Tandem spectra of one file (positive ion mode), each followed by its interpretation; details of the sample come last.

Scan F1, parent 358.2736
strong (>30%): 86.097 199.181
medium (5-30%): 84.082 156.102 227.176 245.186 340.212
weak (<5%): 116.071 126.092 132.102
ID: Small ions: 86.097 C5H12N+, 84.082 C5H10N+. Often a marker: 86.097 (leucine or isoleucine immonium); isomers are possible. Retention 4.2 min.

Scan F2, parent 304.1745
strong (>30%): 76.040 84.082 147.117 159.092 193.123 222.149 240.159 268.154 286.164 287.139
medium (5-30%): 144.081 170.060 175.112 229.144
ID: Tentative formulas, best first: C14H26NO6+ 0.80. The first would be C14H25NO6 as [M+H]+. If C14H26NO6+: peaks explained: 286.164 C14H24NO5+, 268.154 C14H22NO4+, 240.159 C13H22NO3+, 229.144 C12H21O4+, 222.149 C13H20NO2+, 193.123 C12H17O2+, 175.112 C12H15O+, 147.117 C11H15+, 144.081 C10H10N+, 84.082 C5H10N+, 76.040 C2H6NO2+. Neutral losses: H2O to 286.164, 2 H2O to 268.154, CH2O2 + H2O to 240.159, C2H5NO2 to 229.144. Retention 4.3 min.

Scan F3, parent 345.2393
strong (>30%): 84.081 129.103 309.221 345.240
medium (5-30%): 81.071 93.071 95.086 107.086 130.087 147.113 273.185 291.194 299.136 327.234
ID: Likely formula C17H32N2O5 ([M+H]+, ion C17H33N2O5+). Estimated probability 0.73. Retention 4.3 min.
Fragment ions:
  81.071 C6H9+
  84.081 C5H10N+
  93.071 C7H9+
  95.086 C7H11+
  107.086 C8H11+
  129.103 C6H13N2O+
  130.087 C6H12NO2+
  147.113 C6H15N2O2+
  345.240 C17H33N2O5+ (precursor)
Structure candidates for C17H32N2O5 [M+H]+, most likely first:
  NCCCCC(NC(=O)CCCCCCCCCC(=O)O)C(=O)O (in silico) (13%)
  none of these (87%)

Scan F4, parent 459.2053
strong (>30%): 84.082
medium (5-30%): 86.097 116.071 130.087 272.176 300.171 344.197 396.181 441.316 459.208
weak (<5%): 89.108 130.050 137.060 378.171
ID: Small ions: 130.087 C6H12NO2+, 116.071 C5H10NO2+, 86.097 C5H12N+, 84.082 C5H10N+. Often a marker: 84.082 (lysine or pipecolate immonium); isomers are possible. Retention 4.4 min.

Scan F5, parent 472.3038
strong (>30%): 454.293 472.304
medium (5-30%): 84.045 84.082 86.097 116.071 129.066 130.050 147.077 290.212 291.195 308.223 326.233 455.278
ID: Neutral losses: NH3 to 455.278, H2O to 454.293. Small ions: 147.077 C5H11N2O3+, 130.050 C5H8NO3+, 129.066 C5H9N2O2+, 116.071 C5H10NO2+, 86.097 C5H12N+, 84.082 C5H10N+, 84.045 C4H6NO+. Often a marker: 86.097 (leucine or isoleucine immonium), 84.082 (lysine or pipecolate immonium), 84.045 (glutamate or glutamine fragment); isomers are possible. Retention 4.4 min.

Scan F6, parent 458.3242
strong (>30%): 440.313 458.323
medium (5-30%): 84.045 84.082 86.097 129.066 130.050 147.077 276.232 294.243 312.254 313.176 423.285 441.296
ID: Likely formula C23H43N3O6 ([M+H]+, ion C23H44N3O6+). Class: Carboxylic acids and derivatives. Estimated probability 0.82. Retention 4.4 min.
Fragment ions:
  84.045 C4H6NO+
  84.082 C5H10N+
  86.097 C5H12N+
  129.066 C5H9N2O2+
  130.050 C5H8NO3+
  147.077 C5H11N2O3+
  276.232 C18H30NO+
  294.243 C18H32NO2+
  312.254 C18H34NO3+
  313.176 C15H25N2O5+
  423.285 C23H39N2O5+
  440.313 C23H42N3O5+
  441.296 C23H41N2O6+
  458.323 C23H44N3O6+ (precursor)
Structure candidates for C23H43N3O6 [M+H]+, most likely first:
  CC1NC(CCC(O)CCCCCCCCC(=O)NC(CCC(N)=O)C(=O)O)CCC1O (in silico) (6%)
  NC(=O)CCC(NC(=O)CCCCCCCCCCCCC=CC(O)C(N)CO)C(=O)O (in silico) (4%)
  none of these (90%)

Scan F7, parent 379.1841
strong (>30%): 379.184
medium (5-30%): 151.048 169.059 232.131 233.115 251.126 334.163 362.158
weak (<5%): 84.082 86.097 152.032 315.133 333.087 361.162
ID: Ion formula probably C17H28N2NaO6+. Class: Carboxylic acids and derivatives. Estimated probability 0.85. Retention 4.5 min.
Fragment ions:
  84.082 C5H10N+
  86.097 C5H12N+
  151.048 C5H8N2NaO2+
  152.032 C5H7NNaO3+
  169.059 C5H10N2NaO3+
  232.131 C12H19NNaO2+
  233.115 C12H18NaO3+
  334.163 C16H25NNaO5+
  362.158 C17H25NNaO6+
  379.184 C17H28N2NaO6+ (precursor)

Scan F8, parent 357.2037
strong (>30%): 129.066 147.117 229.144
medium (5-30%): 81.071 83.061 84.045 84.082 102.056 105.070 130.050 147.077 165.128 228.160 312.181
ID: Likely formula C17H28N2O6 ([M+H]+, ion C17H29N2O6+). Class: Carboxylic acids and derivatives. Estimated probability 0.77. Retention 4.5 min.
Fragment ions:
  81.071 C6H9+
  83.061 C4H7N2+
  84.045 C4H6NO+
  84.082 C5H10N+
  102.056 C4H8NO2+
  105.070 C8H9+
  129.066 C5H9N2O2+
  130.050 C5H8NO3+
  147.077 C5H11N2O3+
  147.117 C11H15+
  165.128 C11H17O+
  228.160 C12H22NO3+
  229.144 C12H21O4+
  312.181 C16H26NO5+

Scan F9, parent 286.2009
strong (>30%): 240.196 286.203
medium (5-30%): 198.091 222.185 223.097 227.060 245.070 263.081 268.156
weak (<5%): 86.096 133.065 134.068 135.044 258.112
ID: Ion formula probably C15H28NO4+. This ion alone may not settle the call. Estimated probability 0.73. Retention 4.5 min.
Fragment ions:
  135.044 C8H7O2+
  222.185 C14H24NO+
  240.196 C14H26NO2+
  286.203 C15H28NO4+ (precursor)

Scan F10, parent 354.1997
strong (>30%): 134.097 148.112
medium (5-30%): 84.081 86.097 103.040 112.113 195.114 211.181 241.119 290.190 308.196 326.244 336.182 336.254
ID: Neutral losses: CH2O2 to 308.196. Small ions: 148.112 C10H14N+, 134.097 C9H12N+, 112.113 C7H14N+, 103.040 C4H7O3+, 86.097 C5H12N+, 84.081 C5H10N+. Often a marker: 84.081 (lysine or pipecolate immonium); isomers are possible. Retention 4.5 min.

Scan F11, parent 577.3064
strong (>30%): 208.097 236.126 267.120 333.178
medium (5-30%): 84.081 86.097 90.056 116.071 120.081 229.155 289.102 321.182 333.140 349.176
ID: Tentative formulas, best first: C29H45N4O6S+ 0.18. Small ions: 120.081 C8H10N+, 116.071 C5H10NO2+, 90.056 C3H8NO2+, 86.097 C5H12N+, 84.081 C5H10N+. Often a marker: 86.097 (leucine or isoleucine immonium); isomers are possible. Retention 5.0 min.

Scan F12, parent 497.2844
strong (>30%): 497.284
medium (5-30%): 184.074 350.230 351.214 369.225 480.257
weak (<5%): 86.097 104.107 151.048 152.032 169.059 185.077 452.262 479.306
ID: Tentative formulas, best first: C23H42N2NaO8+ 0.65. The first would be C23H42N2O8 as [M+Na]+. If C23H42N2NaO8+: main product ions: 480.257 C23H39NNaO8+, 452.262 C22H39NNaO7+, 350.230 C18H33NNaO4+, 169.059 C5H10N2NaO3+, 152.032 C5H7NNaO3+, 151.048 C5H8N2NaO2+, 104.107 C5H14NO+, 86.097 C5H12N+. Neutral losses: NH3 to 480.257. Retention 5.3 min.

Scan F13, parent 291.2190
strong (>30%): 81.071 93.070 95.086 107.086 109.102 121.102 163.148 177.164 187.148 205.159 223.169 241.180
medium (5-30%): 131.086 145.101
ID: Tentative formulas, best first: C16H27N4O+ 0.08. Small ions: 81.071 C6H9+. Retention 5.5 min.

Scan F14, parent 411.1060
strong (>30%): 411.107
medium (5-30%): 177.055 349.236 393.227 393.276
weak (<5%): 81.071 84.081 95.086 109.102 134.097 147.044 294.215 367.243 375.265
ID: Small ions: 134.097 C9H12N+, 109.102 C8H13+, 95.086 C7H11+, 84.081 C5H10N+, 81.071 C6H9+. Often a marker: 84.081 (lysine or pipecolate immonium); isomers are possible. Retention 5.5 min.

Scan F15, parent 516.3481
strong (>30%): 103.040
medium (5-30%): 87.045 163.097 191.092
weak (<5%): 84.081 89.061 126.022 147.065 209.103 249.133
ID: Tentative formulas, best first: C27H51NO6P+ 0.10. Small ions: 103.040 C4H7O3+, 87.045 C4H7O2+. Retention 5.5 min.

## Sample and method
Organism or sample type: Mus musculus
Mass spectrometer: Q Exactive
Preparation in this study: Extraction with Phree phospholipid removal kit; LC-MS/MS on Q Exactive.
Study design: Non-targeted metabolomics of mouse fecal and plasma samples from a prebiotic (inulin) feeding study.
Sample metadata: treatment: inulin prebiotic; extract: Phree phospholipid removal kit; material: feces
Data set: Plasma and Fecal Samples
